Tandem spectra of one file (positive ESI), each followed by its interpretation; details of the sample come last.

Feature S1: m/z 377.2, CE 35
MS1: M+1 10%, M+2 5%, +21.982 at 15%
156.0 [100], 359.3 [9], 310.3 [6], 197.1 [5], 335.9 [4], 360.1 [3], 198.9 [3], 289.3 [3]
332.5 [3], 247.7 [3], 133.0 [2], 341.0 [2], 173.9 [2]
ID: Best ion formula, uncertain: C20H34NaO5+. This spectrum alone may not be enough to confirm it. Observed at 6172 s.

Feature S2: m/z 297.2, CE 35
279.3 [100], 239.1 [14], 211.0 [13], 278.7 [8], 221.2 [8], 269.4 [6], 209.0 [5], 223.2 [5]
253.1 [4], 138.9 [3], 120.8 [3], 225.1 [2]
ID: Best ion formula, uncertain: C18H33O3+. This spectrum alone may not be enough to confirm it. Observed at 6037 s.

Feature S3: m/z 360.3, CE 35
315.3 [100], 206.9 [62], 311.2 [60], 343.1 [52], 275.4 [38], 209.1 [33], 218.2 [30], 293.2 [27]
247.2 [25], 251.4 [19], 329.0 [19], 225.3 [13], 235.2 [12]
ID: Best ion formula, uncertain: C19H38NO5+. This spectrum alone may not be enough to confirm it. The spectrum may be mixed. Observed at 6218 s.

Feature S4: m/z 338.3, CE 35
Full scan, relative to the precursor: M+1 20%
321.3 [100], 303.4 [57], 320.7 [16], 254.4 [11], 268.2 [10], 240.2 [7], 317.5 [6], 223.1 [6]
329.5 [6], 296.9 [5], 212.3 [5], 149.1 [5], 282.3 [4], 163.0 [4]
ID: Best ion formula, uncertain: C22H44NO+. This spectrum alone may not be enough to confirm it. Observed at 6308 s.

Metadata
Instrument: LTQ-FT (Thermo Fisher Scientific)
Run details: blank injection
Dataset: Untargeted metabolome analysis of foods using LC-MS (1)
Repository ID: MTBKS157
